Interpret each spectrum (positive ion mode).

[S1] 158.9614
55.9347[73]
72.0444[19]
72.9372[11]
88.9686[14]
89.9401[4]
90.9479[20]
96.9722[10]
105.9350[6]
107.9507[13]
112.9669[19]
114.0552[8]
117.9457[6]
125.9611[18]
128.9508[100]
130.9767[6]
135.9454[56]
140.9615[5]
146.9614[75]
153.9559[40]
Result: Reads as inorganic or metal-containing ion. (p = 0.80). RT = 62 s

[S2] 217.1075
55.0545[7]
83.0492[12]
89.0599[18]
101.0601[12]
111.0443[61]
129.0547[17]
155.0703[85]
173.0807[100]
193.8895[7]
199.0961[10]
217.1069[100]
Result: [M+H]+ of C10H16O5; a weak lead is Lactone G (AA-DEG), O=C1CCCCC(=O)OCCOCCO1 or something close to it. (p = 0.62). RT = 63 s.
Possible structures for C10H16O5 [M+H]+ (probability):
- Lactone G (AA-DEG), O=C1CCCCC(=O)OCCOCCO1, p=0.31
- not listed, p=0.69
Peaks:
- 55.0545 C4H7+
- 83.0492 C5H7O+
- 89.0599 C4H9O2+
- 101.0601 C5H9O2+
- 111.0443 C6H7O2+
- 129.0547 C6H9O3+
- 155.0703 C8H11O3+
- 173.0807 C8H13O4+
- 199.0961 C10H15O4+
- 217.1069 C10H17O5+ (precursor)

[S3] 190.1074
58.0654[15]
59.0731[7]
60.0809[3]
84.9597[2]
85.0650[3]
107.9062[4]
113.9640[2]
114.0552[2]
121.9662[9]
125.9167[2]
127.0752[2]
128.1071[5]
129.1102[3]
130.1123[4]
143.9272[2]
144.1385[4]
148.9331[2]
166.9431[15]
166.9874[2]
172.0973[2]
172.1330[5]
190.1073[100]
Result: Ion formula C8H16NO4+; adduct and structure open. A better scan would help confirm this. RT = 64 s

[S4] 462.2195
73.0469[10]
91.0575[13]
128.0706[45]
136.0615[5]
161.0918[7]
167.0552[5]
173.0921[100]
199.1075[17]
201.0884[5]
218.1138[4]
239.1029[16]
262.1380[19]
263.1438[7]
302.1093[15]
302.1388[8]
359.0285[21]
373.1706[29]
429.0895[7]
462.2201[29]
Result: [M+H]+ of C18H31N5O9; a weak lead is Ala-gamma-Glu-meso-Dap-Ala, CC(N)C(=O)NC(CCC(=O)NC(CCCC(N)C(=O)O)C(=O)NC(C)C(=O)O)C(=O)O or something close to it. (p = 0.65). RT = 64 s.
Possible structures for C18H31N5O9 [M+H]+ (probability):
- Ala-gamma-Glu-meso-Dap-Ala, CC(N)C(=O)NC(CCC(=O)NC(CCCC(N)C(=O)O)C(=O)NC(C)C(=O)O)C(=O)O, p=0.65
- not listed, p=0.35
Peaks:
- 128.0706 C6H10NO2+
- 161.0918 C6H13N2O3+
- 167.0552 C5H11O6+
- 173.0921 C7H13N2O3+
- 199.1075 C9H15N2O3+
- 218.1138 C8H16N3O4+
- 239.1029 C11H15N2O4+
- 302.1093 C10H16N5O6+
- 373.1706 C15H25N4O7+
- 462.2201 C18H32N5O9+ (precursor)

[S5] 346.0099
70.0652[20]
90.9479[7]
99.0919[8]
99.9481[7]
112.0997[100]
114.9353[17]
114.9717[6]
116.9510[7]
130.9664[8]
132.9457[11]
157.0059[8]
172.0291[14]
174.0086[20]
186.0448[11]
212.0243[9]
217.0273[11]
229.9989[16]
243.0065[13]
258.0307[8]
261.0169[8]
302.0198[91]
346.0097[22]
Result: Reads as iron adduct ion (FeC10H14N2O8+). A better scan would help confirm this. (p = 0.70). RT = 65 s

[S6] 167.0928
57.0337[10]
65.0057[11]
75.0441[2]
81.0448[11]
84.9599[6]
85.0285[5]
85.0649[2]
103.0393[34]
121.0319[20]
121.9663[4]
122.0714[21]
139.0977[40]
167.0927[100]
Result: [M+H]+ of C7H10N4O; best candidate, uncertain: 4-amino-5-formamidomethyl-2-methylpyrimidine, Cc1ncc(CNC=O)c(N)n1. A better scan would help confirm this. (p = 0.60). RT = 65 s.
Possible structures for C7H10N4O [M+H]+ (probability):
- 4-amino-5-formamidomethyl-2-methylpyrimidine, Cc1ncc(CNC=O)c(N)n1, p=0.60
- not listed, p=0.40
Peaks:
- 57.0337 C3H5O+
- 81.0448 C4H5N2+
- 85.0649 C5H9O+
- 122.0714 C6H8N3+
- 139.0977 C6H11N4+
- 167.0927 C7H11N4O+ (precursor)

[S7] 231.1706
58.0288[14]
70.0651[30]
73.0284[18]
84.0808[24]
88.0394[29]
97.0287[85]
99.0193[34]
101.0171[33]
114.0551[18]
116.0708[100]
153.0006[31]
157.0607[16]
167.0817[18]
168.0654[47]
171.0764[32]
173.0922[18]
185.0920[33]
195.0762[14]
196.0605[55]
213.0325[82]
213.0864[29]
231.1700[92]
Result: Tentative composition C11H23N2O3+. A better scan would help confirm this. RT = 66 s

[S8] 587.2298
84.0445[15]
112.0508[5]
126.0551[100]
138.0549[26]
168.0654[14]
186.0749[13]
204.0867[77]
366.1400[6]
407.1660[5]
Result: Ion C22H39N2O16+, likely [M+H]+ of C22H38N2O16; structure open. (p = 0.99). RT = 66 s.
Possible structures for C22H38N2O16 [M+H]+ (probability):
- beta-Gal-(1->3)-[beta-GlcNAc-(1->6)]-GalNAc, CC(=O)NC1C(OCC2OC(O)C(NC(C)=O)C(OC3OC(CO)C(O)C(O)C3O)C2O)OC(CO)C(O)C1O, p=0.22
- not listed, p=0.78
Peaks:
- 84.0445 C4H6NO+
- 126.0551 C6H8NO2+
- 138.0549 C7H8NO2+
- 168.0654 C8H10NO3+
- 204.0867 C8H14NO5+
- 366.1400 C14H24NO10+
- 407.1660 C16H27N2O10+

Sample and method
Organism listed for the study: Cyanobacteria
Acquired on: Q Exactive
Study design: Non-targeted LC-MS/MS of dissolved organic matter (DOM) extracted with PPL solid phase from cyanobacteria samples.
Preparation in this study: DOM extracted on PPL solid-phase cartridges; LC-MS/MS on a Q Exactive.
Material: dissolved organic matter PPL extract
Extract: PPL solid phase extraction
Dataset: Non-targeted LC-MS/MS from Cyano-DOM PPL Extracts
